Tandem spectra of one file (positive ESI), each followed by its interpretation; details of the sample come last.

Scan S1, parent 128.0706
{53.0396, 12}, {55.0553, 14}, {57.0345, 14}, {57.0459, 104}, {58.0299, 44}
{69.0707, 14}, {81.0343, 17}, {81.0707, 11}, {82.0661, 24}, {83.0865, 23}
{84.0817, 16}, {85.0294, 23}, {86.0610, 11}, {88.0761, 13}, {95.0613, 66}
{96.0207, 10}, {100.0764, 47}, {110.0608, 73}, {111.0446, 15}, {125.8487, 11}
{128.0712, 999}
Fragments with one fitting formula: 111.0446 C6H7O2+, 110.0608 C6H8NO+, 100.0764 C5H10NO+, 88.0761 C4H10NO+, 86.0610 C4H8NO+, 85.0294 C4H5O2+, 84.0817 C5H10N+, 82.0661 C5H8N+, 81.0707 C6H9+, 81.0343 C5H5O+, 69.0707 C5H9+, 57.0345 C3H5O+. Often a marker: 84.0817 (lysine or pipecolate immonium); isomers are possible. No formula scored well. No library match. It comes off at 2.8 min.

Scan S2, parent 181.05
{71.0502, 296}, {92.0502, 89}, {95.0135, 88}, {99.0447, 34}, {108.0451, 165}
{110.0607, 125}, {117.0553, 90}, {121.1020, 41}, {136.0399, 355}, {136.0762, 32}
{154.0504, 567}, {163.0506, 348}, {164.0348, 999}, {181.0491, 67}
Fragments with one fitting formula: 117.0553 C5H9O3+, 108.0451 C6H6NO+, 95.0135 C5H3O2+, 71.0502 C4H7O+. No formula scored well. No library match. It comes off at 2.8 min.

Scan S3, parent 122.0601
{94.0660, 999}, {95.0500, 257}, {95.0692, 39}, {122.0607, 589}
Fragments with one fitting formula: 95.0500 C6H7O+, 94.0660 C6H8N+. No formula scored well. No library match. It comes off at 2.9 min.

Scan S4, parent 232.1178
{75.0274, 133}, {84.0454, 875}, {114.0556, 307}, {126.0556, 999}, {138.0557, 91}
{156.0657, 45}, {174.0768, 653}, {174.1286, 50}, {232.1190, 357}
Fragments with one fitting formula: 126.0556 C6H8NO2+, 114.0556 C5H8NO2+, 84.0454 C4H6NO+. Often a marker: 84.0454 (glutamate or glutamine fragment); isomers are possible. No formula scored well. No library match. It comes off at 2.9 min.

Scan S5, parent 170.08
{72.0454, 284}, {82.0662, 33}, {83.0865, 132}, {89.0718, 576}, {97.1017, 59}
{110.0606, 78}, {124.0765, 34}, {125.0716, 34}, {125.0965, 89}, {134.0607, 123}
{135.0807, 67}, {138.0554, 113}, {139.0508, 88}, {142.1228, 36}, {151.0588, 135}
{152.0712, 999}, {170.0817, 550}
Fragments with one fitting formula: 152.0712 C8H10NO2+, 139.0508 C6H7N2O2+, 138.0554 C7H8NO2+, 110.0606 C6H8NO+, 89.0718 C3H9N2O+, 72.0454 C3H6NO+. No formula scored well. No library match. It comes off at 2.9 min.

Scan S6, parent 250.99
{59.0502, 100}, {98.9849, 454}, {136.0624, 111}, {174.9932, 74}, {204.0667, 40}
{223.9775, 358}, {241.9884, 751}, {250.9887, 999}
Reads as inorganic or metal-containing ion. Confidence 0.80. It comes off at 2.9 min.

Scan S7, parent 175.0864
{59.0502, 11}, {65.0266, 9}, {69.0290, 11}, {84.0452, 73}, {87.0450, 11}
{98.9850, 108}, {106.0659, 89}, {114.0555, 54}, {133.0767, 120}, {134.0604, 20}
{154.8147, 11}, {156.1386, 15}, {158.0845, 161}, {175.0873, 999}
Fragments with one fitting formula: 133.0767 C8H9N2+, 114.0555 C5H8NO2+, 106.0659 C7H8N+, 84.0452 C4H6NO+. Often a marker: 84.0452 (glutamate or glutamine fragment); isomers are possible. No formula scored well. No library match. It comes off at 2.9 min.

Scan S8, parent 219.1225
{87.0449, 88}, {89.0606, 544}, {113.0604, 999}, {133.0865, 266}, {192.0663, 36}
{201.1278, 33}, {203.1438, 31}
Fragments with one fitting formula: 133.0865 C6H13O3+, 113.0604 C6H9O2+, 89.0606 C4H9O2+, 87.0449 C4H7O2+. Often a marker: 133.0865 (polyethylene glycol unit), 89.0606 (polyethylene glycol unit); isomers are possible. No formula scored well. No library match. It comes off at 2.9 min.

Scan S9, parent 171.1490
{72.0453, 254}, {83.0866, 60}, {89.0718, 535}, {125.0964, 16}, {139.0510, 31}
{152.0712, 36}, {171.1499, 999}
Fragments with one fitting formula: 89.0718 C3H9N2O+, 83.0866 C6H11+, 72.0453 C3H6NO+. No formula scored well. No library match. It comes off at 2.9 min.

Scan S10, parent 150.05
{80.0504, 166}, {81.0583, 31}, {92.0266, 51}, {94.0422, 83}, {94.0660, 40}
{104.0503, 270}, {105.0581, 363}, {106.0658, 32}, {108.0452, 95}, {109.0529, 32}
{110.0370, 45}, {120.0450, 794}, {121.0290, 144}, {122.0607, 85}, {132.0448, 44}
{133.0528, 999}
No formula scored well. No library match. It comes off at 3.0 min.

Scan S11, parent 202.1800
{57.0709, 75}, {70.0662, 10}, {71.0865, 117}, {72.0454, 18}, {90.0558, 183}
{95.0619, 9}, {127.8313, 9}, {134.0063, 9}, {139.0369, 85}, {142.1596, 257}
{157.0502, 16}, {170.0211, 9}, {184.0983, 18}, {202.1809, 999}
Fragments with one fitting formula: 142.1596 C9H20N+, 90.0558 C3H8NO2+, 72.0454 C3H6NO+, 71.0865 C5H11+. No formula scored well. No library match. It comes off at 3.0 min.

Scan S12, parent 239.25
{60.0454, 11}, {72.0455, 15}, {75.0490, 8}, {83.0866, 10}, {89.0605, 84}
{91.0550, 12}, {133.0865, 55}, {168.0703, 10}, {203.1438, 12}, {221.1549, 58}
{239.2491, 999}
Fragments with one fitting formula: 83.0866 C6H11+. No formula scored well. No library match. It comes off at 3.0 min.

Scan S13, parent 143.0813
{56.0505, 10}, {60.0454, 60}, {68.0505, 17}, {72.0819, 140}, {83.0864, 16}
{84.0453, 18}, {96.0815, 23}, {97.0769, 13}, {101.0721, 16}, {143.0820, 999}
Fragments with one fitting formula: 97.0769 C5H9N2+, 96.0815 C6H10N+, 84.0453 C4H6NO+, 68.0505 C4H6N+, 60.0454 C2H6NO+. No formula scored well. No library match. It comes off at 3.0 min.

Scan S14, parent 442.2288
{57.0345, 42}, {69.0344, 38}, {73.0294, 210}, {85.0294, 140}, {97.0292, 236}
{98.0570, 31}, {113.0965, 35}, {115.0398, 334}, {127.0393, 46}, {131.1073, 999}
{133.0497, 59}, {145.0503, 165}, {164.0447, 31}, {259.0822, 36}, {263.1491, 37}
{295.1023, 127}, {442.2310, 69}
Fragments with one fitting formula: 131.1073 C7H15O2+, 115.0398 C5H7O3+, 97.0292 C5H5O2+, 85.0294 C4H5O2+, 73.0294 C3H5O2+. No formula scored well. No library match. It comes off at 3.1 min.

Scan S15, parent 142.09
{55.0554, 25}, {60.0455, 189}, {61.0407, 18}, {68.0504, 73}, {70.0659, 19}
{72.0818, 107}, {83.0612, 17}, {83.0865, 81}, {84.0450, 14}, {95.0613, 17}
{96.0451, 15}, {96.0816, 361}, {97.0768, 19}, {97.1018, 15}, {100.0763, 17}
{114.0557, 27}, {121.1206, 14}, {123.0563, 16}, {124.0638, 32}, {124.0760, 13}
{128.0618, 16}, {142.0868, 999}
No formula scored well. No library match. It comes off at 3.1 min.

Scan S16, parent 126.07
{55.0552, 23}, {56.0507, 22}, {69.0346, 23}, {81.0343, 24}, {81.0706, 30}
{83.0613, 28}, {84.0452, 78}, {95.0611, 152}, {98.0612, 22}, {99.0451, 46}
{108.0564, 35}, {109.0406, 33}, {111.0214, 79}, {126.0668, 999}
Fragments with one fitting formula: 99.0451 C5H7O2+, 81.0706 C6H9+, 81.0343 C5H5O+. No formula scored well. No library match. It comes off at 3.1 min.

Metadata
Species: Geodermatophilaceae_bacterium
Mass spectrometer: Q Exactive
Preparation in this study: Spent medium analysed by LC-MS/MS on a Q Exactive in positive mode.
Method: Q Exactive, positive mode, LC-MS/MS
Material: spent medium
Treatment: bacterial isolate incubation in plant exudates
Strain: URHB0062
Project: Avena isolates exudates uptake
